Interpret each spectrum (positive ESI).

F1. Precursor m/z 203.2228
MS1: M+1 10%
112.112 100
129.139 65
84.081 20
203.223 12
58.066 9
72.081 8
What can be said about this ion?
Composition C10H27N4+; not identified further. Some main peaks are unassigned, so the spectrum may be mixed. It comes off at 310 s. CE 35.

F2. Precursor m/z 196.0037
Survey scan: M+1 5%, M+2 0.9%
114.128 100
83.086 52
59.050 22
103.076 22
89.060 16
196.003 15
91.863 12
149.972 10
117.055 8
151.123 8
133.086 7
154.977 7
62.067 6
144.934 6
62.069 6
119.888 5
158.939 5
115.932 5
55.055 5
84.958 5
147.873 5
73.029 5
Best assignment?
No annotation. It comes off at 294 s. CE 35.

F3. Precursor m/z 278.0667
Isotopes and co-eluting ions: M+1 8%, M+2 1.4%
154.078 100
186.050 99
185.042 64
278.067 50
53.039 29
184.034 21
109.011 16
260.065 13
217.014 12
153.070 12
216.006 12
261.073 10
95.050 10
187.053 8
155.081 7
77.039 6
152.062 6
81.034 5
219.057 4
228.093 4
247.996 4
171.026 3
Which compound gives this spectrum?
By mass alone: 95.050 C6H7O+, 77.039 C6H5+, 53.039 C4H5+. It comes off at 268 s. CE 35.

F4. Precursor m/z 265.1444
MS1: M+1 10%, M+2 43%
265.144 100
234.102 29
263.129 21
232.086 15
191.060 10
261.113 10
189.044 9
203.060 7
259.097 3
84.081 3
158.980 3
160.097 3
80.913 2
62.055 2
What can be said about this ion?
Probably not a sample metabolite as such: calcium adduct ion, CaC12H26O2Na+. (p = 0.68). It comes off at 302 s. CE 35.

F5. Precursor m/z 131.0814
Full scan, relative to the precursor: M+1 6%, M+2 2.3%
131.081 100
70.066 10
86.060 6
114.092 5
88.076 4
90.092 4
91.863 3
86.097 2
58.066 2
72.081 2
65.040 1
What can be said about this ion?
Ion C5H11N2O2+, likely [M+H]+ of C5H10N2O2; structure open. (p = 0.77). It comes off at 270 s. CE 35.
Peaks: 58.066 C3H8N+; 70.066 C4H8N+; 72.081 C4H10N+; 86.060 C4H8NO+; 88.076 C4H10NO+; 131.081 C5H11N2O2+ (precursor)

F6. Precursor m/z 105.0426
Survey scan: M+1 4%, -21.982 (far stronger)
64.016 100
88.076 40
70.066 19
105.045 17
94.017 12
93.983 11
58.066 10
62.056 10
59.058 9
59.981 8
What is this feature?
Unassigned. It comes off at 288 s. CE 35.

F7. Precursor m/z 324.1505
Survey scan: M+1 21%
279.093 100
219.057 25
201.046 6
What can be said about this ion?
Tentative composition C20H23NOP+. (p = 0.59). It comes off at 271 s. CE 35.
Peaks: 201.046 C12H10OP+; 279.093 C18H16OP+

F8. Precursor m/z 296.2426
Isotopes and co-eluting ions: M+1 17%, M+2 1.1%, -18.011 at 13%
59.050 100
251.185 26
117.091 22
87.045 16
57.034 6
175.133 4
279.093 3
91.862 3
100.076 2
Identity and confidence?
Tentative composition C14H34NO5+. (p = 0.71). It comes off at 279 s. CE 35.
Chance of each structure for C14H30O5 [M+NH4]+: CCOCC(C)OCC(C)OCC(C)OCC(C)O 27%; 2-[2-[2-(2-ethoxypropoxy)propoxy]propoxy]propan-1-ol, CCOC(C)COC(C)COC(C)COC(C)CO 8%; CCOCCCOCCCOCCCOCCCO (in silico) 3%; other 62%
Peaks: 57.034 C3H5O+; 59.050 C3H7O+; 87.045 C4H7O2+; 117.091 C6H13O2+; 251.185 C12H27O5+

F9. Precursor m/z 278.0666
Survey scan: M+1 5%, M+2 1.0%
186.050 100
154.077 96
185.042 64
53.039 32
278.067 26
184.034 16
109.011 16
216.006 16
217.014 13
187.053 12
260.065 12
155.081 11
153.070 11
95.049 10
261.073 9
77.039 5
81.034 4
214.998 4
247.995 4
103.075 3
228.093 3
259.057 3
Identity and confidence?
Likely multiply charged ion. This ion alone may not settle the call. (p = 0.90). It comes off at 291 s. CE 35.

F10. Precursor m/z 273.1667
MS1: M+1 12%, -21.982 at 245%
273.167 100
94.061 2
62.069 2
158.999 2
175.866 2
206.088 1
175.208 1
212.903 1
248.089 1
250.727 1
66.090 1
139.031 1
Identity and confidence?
Composition C12H26NaO5+; not identified further. This ion alone may not settle the call. It comes off at 283 s. CE 35.

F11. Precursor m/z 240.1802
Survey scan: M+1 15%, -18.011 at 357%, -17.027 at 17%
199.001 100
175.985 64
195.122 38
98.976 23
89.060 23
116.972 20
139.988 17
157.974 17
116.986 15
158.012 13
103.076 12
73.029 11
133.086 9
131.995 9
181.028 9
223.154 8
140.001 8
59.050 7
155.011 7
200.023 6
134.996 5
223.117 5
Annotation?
Ion C10H26NO5+, likely [M+NH4]+ of C10H22O5; structure open. Some main peaks are unassigned, so the spectrum may be mixed. It comes off at 274 s. CE 35.

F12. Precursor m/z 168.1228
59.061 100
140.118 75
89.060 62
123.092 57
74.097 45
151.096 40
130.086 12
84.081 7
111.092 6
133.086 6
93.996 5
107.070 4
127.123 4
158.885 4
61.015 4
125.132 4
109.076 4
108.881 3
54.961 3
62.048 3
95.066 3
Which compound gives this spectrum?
Composition C6H18NO4+; not identified further. Some main peaks are unassigned, so the spectrum may be mixed. The spectrum may be mixed. It comes off at 285 s. CE 35.

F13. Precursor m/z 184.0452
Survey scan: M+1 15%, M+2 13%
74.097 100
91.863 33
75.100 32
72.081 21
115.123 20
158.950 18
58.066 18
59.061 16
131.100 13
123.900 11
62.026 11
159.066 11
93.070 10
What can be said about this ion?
By mass alone: 58.066 C3H8N+. It comes off at 278 s. CE 35.

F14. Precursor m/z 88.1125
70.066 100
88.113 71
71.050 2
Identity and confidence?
Tentative composition C5H14N+. The spectrum may be mixed. It comes off at 275 s. CE 35.

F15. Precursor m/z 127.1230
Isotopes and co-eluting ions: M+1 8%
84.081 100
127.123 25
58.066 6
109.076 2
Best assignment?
Ion C7H15N2+, likely [M+H]+ of C7H14N2; structure open. (p = 0.72). It comes off at 288 s. CE 35.
Peaks: 58.066 C3H8N+; 84.081 C5H10N+; 127.123 C7H15N2+ (precursor)

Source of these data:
Instrument: Thermo Q Exactive Orbitrap
Run type: blank
Data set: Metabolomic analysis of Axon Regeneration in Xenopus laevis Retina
